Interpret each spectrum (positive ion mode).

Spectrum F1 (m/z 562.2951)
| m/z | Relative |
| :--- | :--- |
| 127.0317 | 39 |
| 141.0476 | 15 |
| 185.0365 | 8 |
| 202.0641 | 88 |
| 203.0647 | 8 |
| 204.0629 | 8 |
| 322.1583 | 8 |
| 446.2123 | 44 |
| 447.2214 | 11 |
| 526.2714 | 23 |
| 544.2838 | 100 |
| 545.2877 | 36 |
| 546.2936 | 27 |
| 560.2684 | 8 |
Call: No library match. No confident formula. Precursor loses H2O to 544.2838, 2 H2O to 526.2714. It comes off at 4.8 min.

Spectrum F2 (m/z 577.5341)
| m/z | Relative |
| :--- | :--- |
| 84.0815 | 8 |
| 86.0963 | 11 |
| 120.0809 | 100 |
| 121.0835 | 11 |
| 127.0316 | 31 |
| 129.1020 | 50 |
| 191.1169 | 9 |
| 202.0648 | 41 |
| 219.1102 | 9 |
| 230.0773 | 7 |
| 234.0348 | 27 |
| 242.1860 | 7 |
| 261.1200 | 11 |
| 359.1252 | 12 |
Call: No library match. No confident formula. By mass alone: 120.0809 C8H10N+, 86.0963 C5H12N+, 84.0815 C5H10N+. It comes off at 4.4 min.

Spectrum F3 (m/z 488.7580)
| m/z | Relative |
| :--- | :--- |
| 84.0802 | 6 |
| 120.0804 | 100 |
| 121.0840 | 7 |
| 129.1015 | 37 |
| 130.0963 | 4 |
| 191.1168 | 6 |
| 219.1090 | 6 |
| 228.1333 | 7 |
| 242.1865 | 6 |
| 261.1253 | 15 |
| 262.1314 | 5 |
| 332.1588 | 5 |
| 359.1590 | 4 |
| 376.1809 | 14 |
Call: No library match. No confident formula. By mass alone: 120.0804 C8H10N+, 84.0802 C5H10N+. It comes off at 4.2 min.

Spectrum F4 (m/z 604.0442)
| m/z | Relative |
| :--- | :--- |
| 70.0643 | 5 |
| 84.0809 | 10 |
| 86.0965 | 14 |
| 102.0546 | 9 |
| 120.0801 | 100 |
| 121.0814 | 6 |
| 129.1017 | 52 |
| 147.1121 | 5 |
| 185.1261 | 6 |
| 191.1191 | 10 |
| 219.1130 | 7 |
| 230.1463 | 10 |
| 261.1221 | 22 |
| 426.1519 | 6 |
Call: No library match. No confident formula. By mass alone: 120.0801 C8H10N+, 86.0965 C5H12N+, 84.0809 C5H10N+. It comes off at 4.4 min.

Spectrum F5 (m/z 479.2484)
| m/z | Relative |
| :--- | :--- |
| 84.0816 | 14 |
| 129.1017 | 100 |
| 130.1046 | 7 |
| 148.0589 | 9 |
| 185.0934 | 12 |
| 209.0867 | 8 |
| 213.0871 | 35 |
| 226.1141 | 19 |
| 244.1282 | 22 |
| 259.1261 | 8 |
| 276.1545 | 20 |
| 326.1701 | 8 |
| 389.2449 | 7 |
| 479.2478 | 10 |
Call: Best ion formula, uncertain: C23H35N4O7+. The call may need more than this one scan. Confidence 0.57. It comes off at 2.9 min.

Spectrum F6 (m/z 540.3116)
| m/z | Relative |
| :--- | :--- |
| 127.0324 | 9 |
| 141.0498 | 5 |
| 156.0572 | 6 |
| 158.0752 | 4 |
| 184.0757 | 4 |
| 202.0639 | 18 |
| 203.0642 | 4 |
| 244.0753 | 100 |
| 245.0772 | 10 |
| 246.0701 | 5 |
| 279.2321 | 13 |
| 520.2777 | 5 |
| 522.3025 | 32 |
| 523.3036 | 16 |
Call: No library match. Formula candidates: C27H46N3O6S+ 0.09. It comes off at 5.0 min.

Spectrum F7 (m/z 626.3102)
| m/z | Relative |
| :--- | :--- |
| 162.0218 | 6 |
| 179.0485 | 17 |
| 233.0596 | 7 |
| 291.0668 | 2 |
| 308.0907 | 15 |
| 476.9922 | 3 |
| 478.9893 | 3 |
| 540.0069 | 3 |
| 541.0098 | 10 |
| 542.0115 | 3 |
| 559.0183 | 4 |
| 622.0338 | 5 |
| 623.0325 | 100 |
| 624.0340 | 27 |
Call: Best ion formula, uncertain: C30H48N3O9S+. Much of the strong signal is not assigned to this ion. It comes off at 5.2 min.

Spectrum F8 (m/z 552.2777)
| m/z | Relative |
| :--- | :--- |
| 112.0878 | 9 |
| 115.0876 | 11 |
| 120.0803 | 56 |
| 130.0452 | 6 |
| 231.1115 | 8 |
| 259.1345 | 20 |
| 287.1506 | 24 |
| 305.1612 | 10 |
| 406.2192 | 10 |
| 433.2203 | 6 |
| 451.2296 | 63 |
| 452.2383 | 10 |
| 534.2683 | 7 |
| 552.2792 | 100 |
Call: Best ion formula, uncertain: C24H38N7O8+. Another ion of the same compound would help confirm this. Confidence 0.65. It comes off at 3.0 min.

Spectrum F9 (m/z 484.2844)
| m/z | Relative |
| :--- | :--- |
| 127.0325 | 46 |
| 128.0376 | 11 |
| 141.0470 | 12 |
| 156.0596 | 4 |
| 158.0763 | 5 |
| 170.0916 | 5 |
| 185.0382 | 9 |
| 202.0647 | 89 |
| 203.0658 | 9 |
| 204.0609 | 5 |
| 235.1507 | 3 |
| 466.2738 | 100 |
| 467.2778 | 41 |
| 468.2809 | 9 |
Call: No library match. Formula candidates: C24H42N3O5S+ 0.55. Top candidate: [M+H]+ of C24H41N3O5S. Precursor loses H2O to 466.2738. It comes off at 4.5 min.

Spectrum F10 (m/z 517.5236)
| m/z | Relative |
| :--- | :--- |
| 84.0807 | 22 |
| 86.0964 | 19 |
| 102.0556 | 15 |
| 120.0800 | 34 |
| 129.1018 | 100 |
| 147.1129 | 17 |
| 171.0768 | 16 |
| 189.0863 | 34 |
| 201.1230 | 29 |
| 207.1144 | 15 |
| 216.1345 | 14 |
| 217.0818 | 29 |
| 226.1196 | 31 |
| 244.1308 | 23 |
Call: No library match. No confident formula. By mass alone: 120.0800 C8H10N+, 86.0964 C5H12N+, 84.0807 C5H10N+. It comes off at 3.7 min.

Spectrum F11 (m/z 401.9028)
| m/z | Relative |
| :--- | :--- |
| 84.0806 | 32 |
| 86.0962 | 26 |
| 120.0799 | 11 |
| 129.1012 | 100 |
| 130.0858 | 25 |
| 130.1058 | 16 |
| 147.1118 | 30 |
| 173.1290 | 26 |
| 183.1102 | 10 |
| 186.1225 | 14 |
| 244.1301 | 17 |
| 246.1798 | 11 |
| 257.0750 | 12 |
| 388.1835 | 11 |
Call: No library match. No confident formula. By mass alone: 147.1118 C6H15N2O2+, 86.0962 C5H12N+, 84.0806 C5H10N+. It comes off at 3.0 min.

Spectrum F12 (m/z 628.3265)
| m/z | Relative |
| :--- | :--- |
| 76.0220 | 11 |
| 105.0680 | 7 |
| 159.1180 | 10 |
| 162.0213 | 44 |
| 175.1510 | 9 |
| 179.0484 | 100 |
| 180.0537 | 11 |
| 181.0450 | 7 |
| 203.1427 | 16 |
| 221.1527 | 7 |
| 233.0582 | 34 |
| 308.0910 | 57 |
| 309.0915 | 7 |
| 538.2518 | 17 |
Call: Best ion formula, uncertain: C30H50N3O9S+. Likely class: Carboxylic acids and derivatives. Confidence 0.54. It comes off at 5.4 min.
Chance of each structure for C30H49N3O9S [M+H]+: Leukotriene C3, CCCCCCCCC=CC=CC=CC(SCC(NC(=O)CCC(N)C(=O)O)C(=O)NCC(=O)O)C(O)CCCC(=O)O: 23%; other: 77%

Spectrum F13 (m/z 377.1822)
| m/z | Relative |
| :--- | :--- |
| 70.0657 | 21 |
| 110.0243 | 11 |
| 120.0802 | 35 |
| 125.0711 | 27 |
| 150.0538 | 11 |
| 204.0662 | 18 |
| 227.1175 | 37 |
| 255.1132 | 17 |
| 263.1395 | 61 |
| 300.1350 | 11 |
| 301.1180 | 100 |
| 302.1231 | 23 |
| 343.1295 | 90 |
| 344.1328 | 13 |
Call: Tentatively Asn-Pro-Phe, NC(=O)CC(N)C(=O)N1CCCC1C(=O)NC(Cc1ccccc1)C(=O)O or a related isomer (C18H24N4O5, [M+H]+). Confidence 0.67. It comes off at 2.9 min.
Chance of each structure for C18H24N4O5 [M+H]+: Asn-Pro-Phe, NC(=O)CC(N)C(=O)N1CCCC1C(=O)NC(Cc1ccccc1)C(=O)O: 67%; other: 33%

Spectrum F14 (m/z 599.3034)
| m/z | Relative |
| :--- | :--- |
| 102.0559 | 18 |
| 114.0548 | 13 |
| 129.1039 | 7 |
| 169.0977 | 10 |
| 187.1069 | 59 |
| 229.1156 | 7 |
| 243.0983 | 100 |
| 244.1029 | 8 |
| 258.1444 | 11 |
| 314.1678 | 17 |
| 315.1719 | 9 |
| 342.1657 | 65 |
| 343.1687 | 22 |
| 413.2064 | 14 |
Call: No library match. No confident formula. By mass alone: 114.0548 C5H8NO2+, 102.0559 C4H8NO2+. It comes off at 3.2 min.

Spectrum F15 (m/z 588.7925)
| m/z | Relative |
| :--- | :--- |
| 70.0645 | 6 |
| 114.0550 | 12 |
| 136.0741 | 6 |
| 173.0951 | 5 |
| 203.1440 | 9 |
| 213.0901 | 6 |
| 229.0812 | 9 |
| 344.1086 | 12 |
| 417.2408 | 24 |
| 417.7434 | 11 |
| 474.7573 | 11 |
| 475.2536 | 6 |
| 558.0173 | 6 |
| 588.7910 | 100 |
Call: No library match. No confident formula. By mass alone: 114.0550 C5H8NO2+, 70.0645 C4H8N+. It comes off at 3.2 min.

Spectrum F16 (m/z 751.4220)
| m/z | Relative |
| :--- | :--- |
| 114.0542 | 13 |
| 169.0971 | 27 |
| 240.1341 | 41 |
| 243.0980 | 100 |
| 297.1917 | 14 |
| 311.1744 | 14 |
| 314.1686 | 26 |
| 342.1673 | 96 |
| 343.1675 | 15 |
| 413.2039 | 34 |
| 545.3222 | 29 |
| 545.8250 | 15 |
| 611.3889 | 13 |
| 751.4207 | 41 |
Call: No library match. No confident formula. By mass alone: 114.0542 C5H8NO2+. It comes off at 3.4 min.

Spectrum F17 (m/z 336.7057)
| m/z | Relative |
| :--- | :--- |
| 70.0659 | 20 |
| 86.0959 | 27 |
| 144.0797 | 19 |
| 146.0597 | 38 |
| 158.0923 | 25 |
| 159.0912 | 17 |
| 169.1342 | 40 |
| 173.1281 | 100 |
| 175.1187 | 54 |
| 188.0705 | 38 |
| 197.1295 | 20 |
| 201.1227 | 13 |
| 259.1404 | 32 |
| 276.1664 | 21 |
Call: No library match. No confident formula. By mass alone: 86.0959 C5H12N+, 70.0659 C4H8N+. It comes off at 2.7 min.

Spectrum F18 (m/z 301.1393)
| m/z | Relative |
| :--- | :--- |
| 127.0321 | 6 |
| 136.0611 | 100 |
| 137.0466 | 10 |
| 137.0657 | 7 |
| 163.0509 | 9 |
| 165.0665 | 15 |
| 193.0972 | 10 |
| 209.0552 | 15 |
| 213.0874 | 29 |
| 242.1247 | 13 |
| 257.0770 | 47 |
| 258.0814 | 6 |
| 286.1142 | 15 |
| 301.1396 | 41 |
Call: C13H21N2O6+; most likely C13H20N2O6 as [M+H]+. No structure assigned. Likely class: Carboxylic acids and derivatives. This scan alone may not settle the call. Confidence 0.91. It comes off at 0.4 min.

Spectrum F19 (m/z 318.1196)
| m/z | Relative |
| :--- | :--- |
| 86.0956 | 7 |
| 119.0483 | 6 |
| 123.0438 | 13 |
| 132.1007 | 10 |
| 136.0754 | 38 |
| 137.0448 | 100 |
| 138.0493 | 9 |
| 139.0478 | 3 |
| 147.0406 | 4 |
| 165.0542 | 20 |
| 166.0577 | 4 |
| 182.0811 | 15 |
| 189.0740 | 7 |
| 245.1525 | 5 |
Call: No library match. No confident formula. By mass alone: 86.0956 C5H12N+. It comes off at 0.3 min.

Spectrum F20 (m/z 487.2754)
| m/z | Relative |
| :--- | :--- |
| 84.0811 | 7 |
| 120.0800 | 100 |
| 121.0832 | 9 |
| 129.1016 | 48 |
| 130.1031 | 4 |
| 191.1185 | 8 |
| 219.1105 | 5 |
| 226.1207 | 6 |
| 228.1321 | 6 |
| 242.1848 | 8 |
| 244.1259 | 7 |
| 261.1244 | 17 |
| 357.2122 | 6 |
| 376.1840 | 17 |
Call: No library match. No confident formula. By mass alone: 120.0800 C8H10N+, 84.0811 C5H10N+. It comes off at 4.2 min.

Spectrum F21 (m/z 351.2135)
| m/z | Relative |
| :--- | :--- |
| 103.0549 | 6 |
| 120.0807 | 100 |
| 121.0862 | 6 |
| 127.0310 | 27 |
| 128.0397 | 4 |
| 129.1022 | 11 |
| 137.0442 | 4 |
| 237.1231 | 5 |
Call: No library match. Formula candidates: C15H31N2O7+ 0.13. By mass alone: 120.0807 C8H10N+, 103.0549 C8H7+. It comes off at 3.4 min.

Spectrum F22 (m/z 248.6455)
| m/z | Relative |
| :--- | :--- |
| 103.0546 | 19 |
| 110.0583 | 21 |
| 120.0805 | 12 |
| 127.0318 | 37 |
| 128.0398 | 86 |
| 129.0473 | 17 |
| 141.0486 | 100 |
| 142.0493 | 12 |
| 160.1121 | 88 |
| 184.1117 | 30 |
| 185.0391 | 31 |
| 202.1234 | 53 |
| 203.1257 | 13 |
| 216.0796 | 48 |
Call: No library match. No confident formula. It comes off at 4.8 min.

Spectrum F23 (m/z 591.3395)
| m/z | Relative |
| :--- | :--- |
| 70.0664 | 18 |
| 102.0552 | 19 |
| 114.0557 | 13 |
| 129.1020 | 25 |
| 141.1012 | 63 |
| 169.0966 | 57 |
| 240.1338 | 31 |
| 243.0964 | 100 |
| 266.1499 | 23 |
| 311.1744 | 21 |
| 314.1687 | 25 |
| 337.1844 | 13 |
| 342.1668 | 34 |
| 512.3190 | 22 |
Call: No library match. No confident formula. By mass alone: 114.0557 C5H8NO2+, 102.0552 C4H8NO2+. It comes off at 3.3 min.

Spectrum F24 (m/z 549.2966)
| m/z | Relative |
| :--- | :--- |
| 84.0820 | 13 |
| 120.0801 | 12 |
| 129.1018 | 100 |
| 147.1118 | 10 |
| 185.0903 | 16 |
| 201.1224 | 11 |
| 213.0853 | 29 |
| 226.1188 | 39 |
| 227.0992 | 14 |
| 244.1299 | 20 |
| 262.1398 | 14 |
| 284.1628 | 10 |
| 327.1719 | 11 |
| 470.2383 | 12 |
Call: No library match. No confident formula. By mass alone: 147.1118 C6H15N2O2+, 120.0801 C8H10N+. It comes off at 3.7 min.

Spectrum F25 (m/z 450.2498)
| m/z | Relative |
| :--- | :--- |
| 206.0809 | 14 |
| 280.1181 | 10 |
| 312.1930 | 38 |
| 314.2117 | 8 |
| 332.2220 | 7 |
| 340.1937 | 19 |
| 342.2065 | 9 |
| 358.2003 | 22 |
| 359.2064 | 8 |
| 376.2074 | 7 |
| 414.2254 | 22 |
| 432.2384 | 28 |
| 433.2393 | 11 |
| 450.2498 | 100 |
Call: Peaks explained: 432.2384 C24H34NO6+, 414.2254 C24H32NO5+, 358.2003 C21H28NO4+, 342.2065 C21H28NO3+, 280.1181 C14H18NO5+, 206.0809 C11H12NO3+. Best ion formula, uncertain: C24H36NO7+. Confidence 0.88. It comes off at 4.8 min.

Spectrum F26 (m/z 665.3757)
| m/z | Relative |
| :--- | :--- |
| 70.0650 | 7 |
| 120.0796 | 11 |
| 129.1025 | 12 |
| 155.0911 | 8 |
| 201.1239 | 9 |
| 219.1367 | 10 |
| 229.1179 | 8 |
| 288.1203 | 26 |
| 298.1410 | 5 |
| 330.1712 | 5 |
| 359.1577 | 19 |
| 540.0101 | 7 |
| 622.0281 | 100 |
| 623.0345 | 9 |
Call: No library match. No confident formula. By mass alone: 129.1025 C6H13N2O+, 70.0650 C4H8N+. It comes off at 3.9 min.

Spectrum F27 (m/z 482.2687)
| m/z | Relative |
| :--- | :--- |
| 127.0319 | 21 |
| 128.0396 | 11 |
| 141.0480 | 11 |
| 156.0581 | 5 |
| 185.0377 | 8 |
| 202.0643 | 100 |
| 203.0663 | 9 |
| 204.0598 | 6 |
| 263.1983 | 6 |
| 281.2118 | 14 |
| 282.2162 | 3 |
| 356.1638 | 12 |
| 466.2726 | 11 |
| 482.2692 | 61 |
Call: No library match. Formula candidates: C24H40N3O5S+ 0.08. It comes off at 4.7 min.

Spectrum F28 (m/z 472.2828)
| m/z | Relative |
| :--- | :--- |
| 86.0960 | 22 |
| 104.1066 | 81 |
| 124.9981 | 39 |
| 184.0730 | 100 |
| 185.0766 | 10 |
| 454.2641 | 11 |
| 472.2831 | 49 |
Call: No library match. No confident formula. By mass alone: 104.1066 C5H14NO+, 86.0960 C5H12N+. It comes off at 5.7 min.

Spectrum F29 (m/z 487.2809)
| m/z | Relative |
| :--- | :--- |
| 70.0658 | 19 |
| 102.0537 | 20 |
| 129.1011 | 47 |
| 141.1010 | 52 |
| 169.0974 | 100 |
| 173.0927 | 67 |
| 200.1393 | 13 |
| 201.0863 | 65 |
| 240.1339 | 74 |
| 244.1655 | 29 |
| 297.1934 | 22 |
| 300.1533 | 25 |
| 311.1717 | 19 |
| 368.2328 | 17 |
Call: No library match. Formula candidates: C27H39N2O6+ 0.25. By mass alone: 102.0537 C4H8NO2+, 70.0658 C4H8N+. It comes off at 3.2 min.

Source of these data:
Source given for the study: food metagenome
MS platform: maXis
Method: dilution 1x
Material: silversides 12
Project: GFOP - subsets - Qemistree
